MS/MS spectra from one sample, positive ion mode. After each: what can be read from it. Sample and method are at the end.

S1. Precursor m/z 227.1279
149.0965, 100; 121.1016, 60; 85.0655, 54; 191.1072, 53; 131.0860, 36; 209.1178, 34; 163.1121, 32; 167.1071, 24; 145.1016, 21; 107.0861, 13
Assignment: Likely 12-hydroxyjasmonic acid, O=C(O)CC1CCC(=O)C1CC=CCCO or a close isomer (C12H18O4, [M+H]+). Class: Fatty Acyls. Confidence 0.82. Eluted at 738 s.
Peaks: 209.1178: C12H17O3+; 191.1072: C12H15O2+; 167.1071: C10H15O2+; 163.1121: C11H15O+; 149.0965: C10H13O+; 145.1016: C11H13+; 131.0860: C10H11+; 121.1016: C9H13+; 107.0861: C8H11+; 85.0655: C5H9O+
Candidates for C12H18O4 [M+H]+, with the chance of each: 43% 12-hydroxyjasmonic acid, O=C(O)CC1CCC(=O)C1CC=CCCO; 3% 5-[2-(5-acetyloxolan-2-yl)ethyl]oxolan-2-one, CC(=O)C1CCC(CCC2CCC(=O)O2)O1; 54% something else

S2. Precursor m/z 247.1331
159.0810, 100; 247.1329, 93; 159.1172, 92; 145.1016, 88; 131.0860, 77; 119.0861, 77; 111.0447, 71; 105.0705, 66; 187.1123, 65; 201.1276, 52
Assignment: Losses from the precursor: CH2O2 to 201.1276, C2H4O2 to 187.1123. Small ions: 159.1172 C12H15+, 145.1016 C11H13+, 131.0860 C10H11+, 119.0861 C9H11+, 111.0447 C6H7O2+, 105.0705 C8H9+. No formula scored well. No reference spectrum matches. Eluted at 740 s.

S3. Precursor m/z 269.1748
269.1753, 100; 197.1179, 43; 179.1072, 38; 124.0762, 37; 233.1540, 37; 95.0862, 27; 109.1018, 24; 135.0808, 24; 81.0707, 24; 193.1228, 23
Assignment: Losses from the precursor: 2 H2O to 233.1540. Small ions: 109.1018 C8H13+, 95.0862 C7H11+, 81.0707 C6H9+. No formula scored well. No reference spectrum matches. Eluted at 741 s.

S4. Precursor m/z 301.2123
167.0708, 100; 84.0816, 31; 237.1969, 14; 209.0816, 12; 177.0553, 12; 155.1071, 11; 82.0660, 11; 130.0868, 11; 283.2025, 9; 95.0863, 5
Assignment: Ion formula probably C15H29N2O4+. Some main peaks are unassigned, so the spectrum may be mixed. Eluted at 744 s.

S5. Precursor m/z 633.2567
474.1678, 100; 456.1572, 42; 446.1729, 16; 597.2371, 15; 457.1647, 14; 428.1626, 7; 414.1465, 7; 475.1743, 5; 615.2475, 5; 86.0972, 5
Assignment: Likely formula C33H36N4O9 ([M+H]+, ion C33H37N4O9+). Confidence 0.79. Eluted at 746 s.
Peaks: 615.2475: C33H35N4O8+; 597.2371: C33H33N4O7+; 475.1743: C23H27N2O9+; 474.1678: C26H24N3O6+; 457.1647: C23H25N2O8+; 456.1572: C26H22N3O5+; 446.1729: C25H24N3O5+; 428.1626: C25H22N3O4+; 414.1465: C24H20N3O4+; 86.0972: C5H12N+

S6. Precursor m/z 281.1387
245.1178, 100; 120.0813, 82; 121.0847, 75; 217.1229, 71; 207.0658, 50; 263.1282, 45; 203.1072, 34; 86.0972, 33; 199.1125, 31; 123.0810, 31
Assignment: Losses from the precursor: H2O to 263.1282, 2 H2O to 245.1178, CH2O2 + H2O to 217.1229. Small ions: 123.0810 C8H11O+, 120.0813 C8H10N+, 86.0972 C5H12N+. No formula scored well. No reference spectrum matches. Eluted at 748 s.

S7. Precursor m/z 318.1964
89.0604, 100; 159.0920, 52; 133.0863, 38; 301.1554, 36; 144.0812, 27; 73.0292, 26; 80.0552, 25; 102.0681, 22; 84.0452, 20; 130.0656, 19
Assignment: Small ions: 159.0920 C10H11N2+, 144.0812 C10H10N+, 130.0656 C9H8N+, 89.0604 C4H9O2+, 84.0452 C4H6NO+, 73.0292 C3H5O2+. No formula scored well. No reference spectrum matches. Eluted at 748 s.

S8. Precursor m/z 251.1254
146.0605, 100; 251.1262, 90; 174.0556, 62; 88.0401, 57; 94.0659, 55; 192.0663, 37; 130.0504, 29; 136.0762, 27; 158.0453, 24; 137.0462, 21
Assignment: Ion formula probably C12H20NaO4+. This scan alone may not settle the call. Some main peaks are unassigned, so the spectrum may be mixed. Eluted at 751 s.

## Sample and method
Source: Mus musculus
Instrument: Q-Exactive
Study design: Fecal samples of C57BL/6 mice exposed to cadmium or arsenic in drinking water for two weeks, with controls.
Time: 2 weeks exposure
Medium: drinking water
Strain: C57BL/6
Material: feces
Method: nanoLC Q-Exactive positive DDA
Project: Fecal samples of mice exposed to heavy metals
